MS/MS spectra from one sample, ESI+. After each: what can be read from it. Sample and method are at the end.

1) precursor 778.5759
184.0738 (1.000),
146.9810 (0.763) <C2H5NaO4P+>,
389.3055 (0.570) <C25H41O3+>,
719.4974 (0.405) <C40H73NaO7P+ (C3H9N lost)>,
778.5704 (0.396) <C43H82NNaO7P+ (precursor)>,
723.4916 (0.390),
599.5040 (0.325) <C39H67O4+ (C4H15NNaO3P lost)>,
577.5174 (0.241),
720.5006 (0.172),
724.4983 (0.113)
-> Tentative composition C43H82NNaO7P+. Eluted at 8.9 min.

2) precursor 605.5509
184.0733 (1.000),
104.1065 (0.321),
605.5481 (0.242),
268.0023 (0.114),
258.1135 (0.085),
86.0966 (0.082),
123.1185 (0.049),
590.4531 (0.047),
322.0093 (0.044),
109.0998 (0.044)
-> Small ions: 104.1065 C5H14NO+, 86.0966 C5H12N+. Eluted at 10.2 min.

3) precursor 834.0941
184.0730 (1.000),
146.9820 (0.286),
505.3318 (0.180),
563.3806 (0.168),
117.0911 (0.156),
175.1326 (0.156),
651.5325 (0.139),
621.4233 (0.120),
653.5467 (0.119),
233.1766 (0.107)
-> Small ions: 117.0911 C6H13O2+. Eluted at 10.5 min.

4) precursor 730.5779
339.2893 (1.000) <C21H39O3+>,
184.0742 (0.760),
337.2733 (0.343) <C21H37O3+>,
340.2921 (0.218),
392.2950 (0.190) <C27H38NO+>,
307.3014 (0.140),
727.4667 (0.123),
589.5596 (0.104),
338.2824 (0.102) <C17H41NO3P+>,
367.3215 (0.084) <C23H43O3+>
-> Composition C41H81NO7P+; not identified further. This scan alone may not settle the call. Eluted at 10.8 min.

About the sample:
Source given for the study: food metagenome
MS platform: maXis
Preparation in this study: Global FoodOmics ethanol extraction; C18 reversed-phase UHPLC; Bruker maXis Impact QTOF, positive polarity data-dependent LC-MS/MS.
This injection: food type: Mouse; material: pinky mice (tail); extract: ethanol; method: C18 RP-UHPLC, positive mode, Bruker maXis Impact; setting: food
Dataset: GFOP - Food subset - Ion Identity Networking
